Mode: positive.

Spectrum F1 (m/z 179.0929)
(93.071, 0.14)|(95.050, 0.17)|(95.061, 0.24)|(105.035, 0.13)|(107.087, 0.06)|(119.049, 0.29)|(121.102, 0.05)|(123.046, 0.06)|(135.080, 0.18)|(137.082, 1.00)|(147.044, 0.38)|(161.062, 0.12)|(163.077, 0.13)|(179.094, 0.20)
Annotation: Best ion formula, uncertain: C8H11N4O+. A better scan would help confirm this. It comes off at 0.5 min.

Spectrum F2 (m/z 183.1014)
(81.071, 0.37) = C6H9+|(95.050, 0.68) = C6H7O+ (loss of C4H8O2)|(95.086, 0.51) = C7H11+ (loss of C3H4O3)|(99.045, 0.31)|(109.103, 0.29)|(123.044, 0.77) = C7H7O2+ (loss of C3H8O)|(123.081, 0.41)|(125.060, 0.74) = C7H9O2+ (loss of C3H6O)|(137.097, 0.36) = C9H13O+ (loss of CH2O2)|(153.055, 0.68) = C8H9O3+ (loss of C2H6)|(155.070, 0.37) = C8H11O3+ (loss of C2H4)|(165.093, 0.33)|(169.051, 0.30)|(170.057, 1.00)
Annotation: Ion C10H15O3+, likely [M+H]+ of C10H14O3; structure open. It comes off at 0.5 min.

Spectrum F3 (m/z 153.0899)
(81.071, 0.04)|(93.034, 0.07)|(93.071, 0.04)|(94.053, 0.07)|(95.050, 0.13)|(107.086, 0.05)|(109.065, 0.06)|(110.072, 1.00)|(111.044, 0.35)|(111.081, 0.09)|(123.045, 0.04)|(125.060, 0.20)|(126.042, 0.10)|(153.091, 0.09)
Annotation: Ion C9H13O2+, likely [M+H]+ of C9H12O2; structure open. It comes off at 0.5 min.

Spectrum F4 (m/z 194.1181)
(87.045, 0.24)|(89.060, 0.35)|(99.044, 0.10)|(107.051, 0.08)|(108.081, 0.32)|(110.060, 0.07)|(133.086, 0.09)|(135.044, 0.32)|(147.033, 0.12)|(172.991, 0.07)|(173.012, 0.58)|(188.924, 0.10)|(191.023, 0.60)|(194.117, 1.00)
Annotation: Composition C11H16NO2+; not identified further. A better scan would help confirm this. It comes off at 0.5 min.

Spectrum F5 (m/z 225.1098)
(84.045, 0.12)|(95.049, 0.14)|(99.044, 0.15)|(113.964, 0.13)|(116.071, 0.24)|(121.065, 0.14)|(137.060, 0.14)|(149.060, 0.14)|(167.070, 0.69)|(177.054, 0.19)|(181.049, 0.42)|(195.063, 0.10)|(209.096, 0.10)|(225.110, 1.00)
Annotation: Small ions: 116.071 C5H10NO2+, 99.044 C5H7O2+. No formula scored well. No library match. It comes off at 0.6 min.

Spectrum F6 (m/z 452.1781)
(85.029, 0.19) = C4H5O2+|(87.045, 0.13)|(97.029, 0.28) = C5H5O2+|(109.030, 0.16)|(115.039, 0.36) = C5H7O3+|(123.046, 0.13)|(127.040, 0.10)|(133.049, 0.22) = C5H9O4+|(139.039, 0.20) = C7H7O3+|(141.055, 0.33) = C7H9O3+|(165.057, 0.13) = C12H7N+•|(271.119, 1.00) = C13H19O6+|(272.122, 0.39)|(371.013, 0.10)
Annotation: [M+NH4]+ of C18H26O12; a weak lead is COc1cc(OC2OC(COC3OCC(O)(CO)C3O)C(O)C(O)C2O)ccc1O or something close to it. It comes off at 0.6 min.

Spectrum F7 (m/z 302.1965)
(81.070, 0.07) = C6H9+|(84.081, 0.04) = C5H10N+|(102.092, 1.00) = C5H12NO+|(103.095, 0.06)|(123.044, 0.04)|(123.117, 0.28) = C9H15+|(124.120, 0.04)|(128.107, 0.04)|(145.049, 0.03)|(151.039, 0.10) = C8H7O3+|(162.076, 0.03)|(202.107, 0.13) = C9H16NO4+|(203.052, 0.03)|(302.196, 0.81) = precursor
Annotation: Best ion formula, uncertain: C15H28NO5+. It comes off at 0.6 min.
Candidates for C15H27NO5 [M+H]+, with the chance of each: CC1(C)CC(O)CC(C)(C)N1CCOC(=O)CCC(=O)O: 41%; CC1(C)CC(OC(=O)CCC(=O)O)CC(C)(C)N1CCO: 8%; something else: 51%

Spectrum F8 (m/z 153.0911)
(90.948, 0.10)|(93.070, 0.09) = C7H9+ (loss of C2H4O2)|(95.050, 1.00) = C6H7O+ (loss of C3H6O)|(97.065, 0.15) = C6H9O+ (loss of C3H4O)|(99.044, 0.12) = C5H7O2+ (loss of C4H6)|(107.049, 0.11) = C7H7O+ (loss of C2H6O)|(109.065, 0.17) = C7H9O+ (loss of C2H4O)|(111.044, 0.13) = C6H7O2+ (loss of C3H6)|(111.081, 0.21) = C7H11O+ (loss of C2H2O)|(113.964, 0.48)|(130.982, 0.10)|(131.974, 0.22)|(137.023, 0.13)|(153.091, 0.10) = precursor
Annotation: Ion C9H13O2+, likely [M+H]+ of C9H12O2; structure open. It comes off at 0.7 min.

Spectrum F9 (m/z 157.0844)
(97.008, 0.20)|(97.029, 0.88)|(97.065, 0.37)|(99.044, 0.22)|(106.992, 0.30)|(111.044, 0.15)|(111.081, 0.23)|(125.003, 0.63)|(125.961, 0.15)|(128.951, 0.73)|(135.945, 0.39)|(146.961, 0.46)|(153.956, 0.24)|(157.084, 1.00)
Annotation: Small ions: 111.081 C7H11O+, 111.044 C6H7O2+, 99.044 C5H7O2+, 97.065 C6H9O+, 97.029 C5H5O2+. No formula scored well. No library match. It comes off at 0.7 min.

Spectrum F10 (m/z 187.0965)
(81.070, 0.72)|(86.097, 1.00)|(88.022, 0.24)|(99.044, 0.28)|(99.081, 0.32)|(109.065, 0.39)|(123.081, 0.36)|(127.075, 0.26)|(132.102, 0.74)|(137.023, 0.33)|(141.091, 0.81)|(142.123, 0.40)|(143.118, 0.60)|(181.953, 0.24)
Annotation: Losses from the precursor: CH2O2 to 141.091, C2H4O2 to 127.075. Small ions: 141.091 C8H13O2+, 127.075 C7H11O2+, 109.065 C7H9O+, 99.081 C6H11O+, 99.044 C5H7O2+, 81.070 C6H9+. No formula scored well. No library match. It comes off at 0.7 min.

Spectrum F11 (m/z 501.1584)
(140.069, 0.01)|(206.055, 0.04) = C9H11NaO4+•|(207.063, 0.03) = C9H12NaO4+|(229.071, 0.01)|(317.084, 0.17) = C11H18NaO9+|(318.086, 0.03)|(369.116, 0.03) = C15H22NaO9+|(471.154, 0.01)|(501.158, 1.00) = precursor
Annotation: [M+Na]+ of C20H30O13; a weak lead is COc1cc(OC)c(OC2OC(COC3OCC(O)(CO)C3O)C(O)C(O)C2O)c(OC)c1 or something close to it. Class: Organooxygen compounds. It comes off at 0.7 min.

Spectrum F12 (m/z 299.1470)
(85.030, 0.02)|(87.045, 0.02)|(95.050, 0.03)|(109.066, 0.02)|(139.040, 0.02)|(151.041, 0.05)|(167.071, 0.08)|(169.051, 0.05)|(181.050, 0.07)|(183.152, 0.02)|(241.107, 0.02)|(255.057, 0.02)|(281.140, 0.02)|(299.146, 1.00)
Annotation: Best ion formula, uncertain: C13H24NaO6+. A better scan would help confirm this. It comes off at 0.7 min.

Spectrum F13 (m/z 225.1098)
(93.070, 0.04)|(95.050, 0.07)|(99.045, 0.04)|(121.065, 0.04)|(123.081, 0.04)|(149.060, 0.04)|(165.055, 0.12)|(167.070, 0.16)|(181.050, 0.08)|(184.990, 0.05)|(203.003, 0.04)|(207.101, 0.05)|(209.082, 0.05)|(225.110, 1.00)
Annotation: Best ion formula, uncertain: C10H18NaO4+. A better scan would help confirm this. It comes off at 0.7 min.

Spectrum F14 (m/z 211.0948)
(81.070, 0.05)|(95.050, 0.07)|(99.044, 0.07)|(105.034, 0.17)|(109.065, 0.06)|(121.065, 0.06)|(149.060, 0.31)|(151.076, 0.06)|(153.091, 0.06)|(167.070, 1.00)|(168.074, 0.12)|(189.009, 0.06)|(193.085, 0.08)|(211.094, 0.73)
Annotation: Best ion formula, uncertain: C9H16NaO4+. A better scan would help confirm this. It comes off at 0.7 min.

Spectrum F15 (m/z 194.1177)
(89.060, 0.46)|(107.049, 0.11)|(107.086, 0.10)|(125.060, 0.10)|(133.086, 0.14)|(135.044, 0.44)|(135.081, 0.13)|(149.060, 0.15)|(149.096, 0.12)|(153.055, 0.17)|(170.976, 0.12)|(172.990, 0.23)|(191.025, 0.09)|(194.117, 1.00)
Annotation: Composition C11H16NO2+; not identified further. It comes off at 0.7 min.

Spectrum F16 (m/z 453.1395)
(85.030, 0.05)|(123.044, 0.51) = C7H7O2+|(124.049, 0.02)|(139.039, 1.00) = C7H7O3+|(140.043, 0.10)|(147.044, 0.10) = C9H7O2+|(151.041, 0.04)|(163.041, 0.05)|(165.055, 0.21) = C9H9O3+|(207.068, 0.05)|(239.093, 0.03)|(273.079, 0.02)|(291.086, 0.29) = C15H15O6+|(292.094, 0.05)
Annotation: [M+H]+ of C21H24O11; a weak lead is Catechin 7-O-glucopyranoside, OCC1OC(Oc2cc(O)c3c(c2)OC(c2ccc(O)c(O)c2)C(O)C3)C(O)C(O)C1O or something close to it. Class: Flavonoids. It comes off at 0.7 min.
Candidates for C21H24O11 [M+H]+, with the chance of each: Catechin 7-O-glucopyranoside, OCC1OC(Oc2cc(O)c3c(c2)OC(c2ccc(O)c(O)c2)C(O)C3)C(O)C(O)C1O: 50%; Catechin-5-O-glucoside, OCC1OC(Oc2cc(O)cc3c2CC(O)C(c2ccc(O)c(O)c2)O3)C(O)C(O)C1O: 17%; Catechin 4'-O-glucopyranoside, OCC1OC(Oc2ccc(C3Oc4cc(O)cc(O)c4CC3O)cc2O)C(O)C(O)C1O: 7%; Catechin 3'-glucoside, OCC1OC(Oc2cc(C3Oc4cc(O)cc(O)c4CC3O)ccc2O)C(O)C(O)C1O: 5%; something else: 21%

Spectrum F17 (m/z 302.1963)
(81.071, 0.06) = C6H9+|(84.081, 0.03)|(102.092, 1.00) = C5H12NO+|(103.095, 0.06)|(123.044, 0.04) = C7H7O2+|(123.117, 0.27) = C9H15+|(124.120, 0.03)|(128.107, 0.04)|(137.060, 0.03)|(147.044, 0.03)|(151.039, 0.12) = C8H7O3+|(200.103, 0.03)|(215.057, 0.04)|(302.196, 0.70) = precursor
Annotation: [M+H]+ of C15H27NO5, probably CC1(C)CC(OC(=O)CCC(=O)O)CC(C)(C)N1CCO. It comes off at 0.7 min.
Candidates for C15H27NO5 [M+H]+, with the chance of each: CC1(C)CC(OC(=O)CCC(=O)O)CC(C)(C)N1CCO: 71%; something else: 29%

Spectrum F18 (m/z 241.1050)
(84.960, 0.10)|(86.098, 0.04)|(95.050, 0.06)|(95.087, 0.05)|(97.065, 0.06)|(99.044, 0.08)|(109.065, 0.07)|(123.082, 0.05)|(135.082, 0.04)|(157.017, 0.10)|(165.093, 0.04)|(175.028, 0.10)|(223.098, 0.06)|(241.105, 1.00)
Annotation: Small ions: 99.044 C5H7O2+, 97.065 C6H9O+. No formula scored well. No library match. It comes off at 0.8 min.

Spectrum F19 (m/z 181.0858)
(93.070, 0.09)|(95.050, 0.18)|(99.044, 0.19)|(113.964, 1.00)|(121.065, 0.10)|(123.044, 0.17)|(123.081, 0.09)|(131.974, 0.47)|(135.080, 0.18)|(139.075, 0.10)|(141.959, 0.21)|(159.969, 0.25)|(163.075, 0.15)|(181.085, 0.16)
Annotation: Best ion formula, uncertain: C10H13O3+. Much of the strong signal is not assigned to this ion. It comes off at 0.8 min.

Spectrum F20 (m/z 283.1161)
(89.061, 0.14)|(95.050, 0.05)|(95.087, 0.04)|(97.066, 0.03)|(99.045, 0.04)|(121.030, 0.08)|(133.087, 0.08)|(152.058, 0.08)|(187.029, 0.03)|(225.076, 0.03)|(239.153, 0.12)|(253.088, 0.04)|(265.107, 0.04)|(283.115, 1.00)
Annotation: Best ion formula, uncertain: C13H16N4NaO2+. It comes off at 0.8 min.

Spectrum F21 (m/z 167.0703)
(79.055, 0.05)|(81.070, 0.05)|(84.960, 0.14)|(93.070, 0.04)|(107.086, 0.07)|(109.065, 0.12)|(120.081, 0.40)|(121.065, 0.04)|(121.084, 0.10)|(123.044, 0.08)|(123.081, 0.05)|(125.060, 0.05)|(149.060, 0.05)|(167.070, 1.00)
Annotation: Losses from the precursor: H2O to 149.060, C2H2O to 125.060, CH2O2 to 121.065, C3H2O3 to 81.070. Small ions: 125.060 C7H9O2+, 123.044 C7H7O2+, 121.065 C8H9O+, 109.065 C7H9O+, 107.086 C8H11+, 93.070 C7H9+, 81.070 C6H9+, 79.055 C6H7+. No formula scored well. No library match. It comes off at 0.8 min.

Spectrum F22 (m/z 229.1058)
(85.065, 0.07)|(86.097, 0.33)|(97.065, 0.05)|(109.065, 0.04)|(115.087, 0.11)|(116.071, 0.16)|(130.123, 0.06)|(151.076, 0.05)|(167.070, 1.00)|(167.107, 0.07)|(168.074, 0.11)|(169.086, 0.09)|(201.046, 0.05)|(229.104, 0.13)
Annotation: Small ions: 151.076 C9H11O2+, 97.065 C6H9O+, 86.097 C5H12N+, 85.065 C5H9O+. Possible markers: 86.097 (leucine or isoleucine immonium). No formula scored well. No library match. It comes off at 0.8 min.

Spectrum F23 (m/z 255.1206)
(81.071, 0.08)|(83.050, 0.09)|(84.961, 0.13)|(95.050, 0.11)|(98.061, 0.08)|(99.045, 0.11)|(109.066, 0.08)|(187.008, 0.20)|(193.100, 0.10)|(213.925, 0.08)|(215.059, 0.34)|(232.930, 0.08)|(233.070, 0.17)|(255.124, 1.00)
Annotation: No formula scored well. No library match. It comes off at 0.8 min.

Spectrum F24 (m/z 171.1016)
(81.070, 0.41) = C6H9+ (loss of C3H6O3)|(83.086, 0.28) = C6H11+ (loss of C3H4O3)|(89.071, 0.88)|(93.070, 0.25) = C7H9+ (loss of C2H6O3)|(95.050, 0.34) = C6H7O+ (loss of C3H8O2)|(97.065, 0.26) = C6H9O+ (loss of C3H6O2)|(109.065, 0.50) = C7H9O+ (loss of C2H6O2)|(111.044, 0.65) = C6H7O2+ (loss of C3H8O)|(111.081, 0.95) = C7H11O+ (loss of C2H4O2)|(130.967, 0.32)|(137.060, 0.38) = C8H9O2+ (loss of CH6O)|(139.040, 0.27)|(148.977, 1.00)|(153.091, 0.68) = C9H13O2+ (loss of H2O)
Annotation: Ion C9H15O3+, likely [M+H]+ of C9H14O3; structure open. It comes off at 0.8 min.

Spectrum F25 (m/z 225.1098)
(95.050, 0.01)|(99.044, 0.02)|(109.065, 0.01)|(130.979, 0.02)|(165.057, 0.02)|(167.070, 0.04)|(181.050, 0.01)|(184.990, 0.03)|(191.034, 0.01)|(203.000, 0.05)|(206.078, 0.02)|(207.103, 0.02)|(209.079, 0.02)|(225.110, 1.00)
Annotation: Best ion formula, uncertain: C10H18NaO4+. A better scan would help confirm this. It comes off at 0.8 min.

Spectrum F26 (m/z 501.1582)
(137.060, 0.30) = C8H9O2+|(138.064, 0.03)|(140.069, 0.02)|(207.064, 0.02)|(315.039, 0.02)|(317.085, 0.19) = C11H18NaO9+|(426.498, 0.03)|(455.054, 0.02)|(501.158, 1.00) = precursor
Annotation: [M+Na]+ of C20H30O13; a weak lead is Kelampayoside A, COc1cc(OC2OC(COC3OCC(O)(CO)C3O)C(O)C(O)C2O)cc(OC)c1OC or something close to it. It comes off at 0.8 min.
Candidates for C20H30O13 [M+Na]+, with the chance of each: Kelampayoside A, COc1cc(OC2OC(COC3OCC(O)(CO)C3O)C(O)C(O)C2O)cc(OC)c1OC: 10%; COc1cc(OC2OC(COC3OCC(O)C(O)C3O)C(O)C(O)C2O)cc(OC)c1OC: 5%; something else: 85%

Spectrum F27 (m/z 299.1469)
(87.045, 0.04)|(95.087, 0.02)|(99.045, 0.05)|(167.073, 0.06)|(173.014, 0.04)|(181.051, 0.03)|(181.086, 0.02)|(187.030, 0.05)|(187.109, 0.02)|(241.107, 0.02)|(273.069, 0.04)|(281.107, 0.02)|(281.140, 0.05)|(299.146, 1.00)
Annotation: Best ion formula, uncertain: C13H24NaO6+. A better scan would help confirm this. It comes off at 0.8 min.

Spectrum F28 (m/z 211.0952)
(99.044, 0.05) = C5H7O2+|(105.034, 0.15) = C7H5O+|(109.065, 0.06) = C7H9O+|(123.044, 0.05) = C7H7O2+ (loss of C4H8O2)|(125.060, 0.09) = C7H9O2+ (loss of C4H6O2)|(149.060, 0.35) = C9H9O2+ (loss of C2H6O2)|(151.039, 0.06) = C8H7O3+ (loss of C3H8O)|(153.054, 0.05) = C8H9O3+ (loss of C3H6O)|(167.070, 1.00) = C9H11O3+ (loss of C2H4O)|(168.074, 0.13)|(181.086, 0.07) = C10H13O3+ (loss of CH2O)|(189.044, 0.05)|(193.086, 0.06) = C11H13O3+ (loss of H2O)|(211.094, 0.38) = precursor
Annotation: Best ion formula, uncertain: C11H15O4+. A better scan would help confirm this. It comes off at 0.8 min.

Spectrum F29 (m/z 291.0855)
(95.051, 0.08)|(109.066, 0.04) = C7H9O+|(123.044, 0.59) = C7H7O2+|(127.076, 0.04) = C7H11O2+|(139.039, 1.00) = C7H7O3+|(140.044, 0.10)|(145.033, 0.10)|(147.044, 0.19) = C9H7O2+|(149.097, 0.04)|(165.055, 0.18) = C9H9O3+|(176.120, 0.11)|(205.992, 0.07)|(207.068, 0.09)|(291.089, 0.09) = precursor
Annotation: Tentatively epicatechin, Oc1cc(O)c2c(c1)OC(c1ccc(O)c(O)c1)C(O)C2 (C15H14O6, [M+H]+). Class: Flavonoids. It comes off at 0.8 min.
Candidates for C15H14O6 [M+H]+, with the chance of each: epicatechin, Oc1cc(O)c2c(c1)OC(c1ccc(O)c(O)c1)C(O)C2: 50%; Oc1cc(O)c(CC2OC2c2ccc(O)c(O)c2)c(O)c1: 3%; something else: 47%

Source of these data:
Listed for the study as a whole: Homo sapiens, environmental samples
Instrument: Orbitrap (Q-Exactive)
Preparation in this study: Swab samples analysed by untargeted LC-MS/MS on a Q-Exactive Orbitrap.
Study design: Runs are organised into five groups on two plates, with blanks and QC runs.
Material: swab
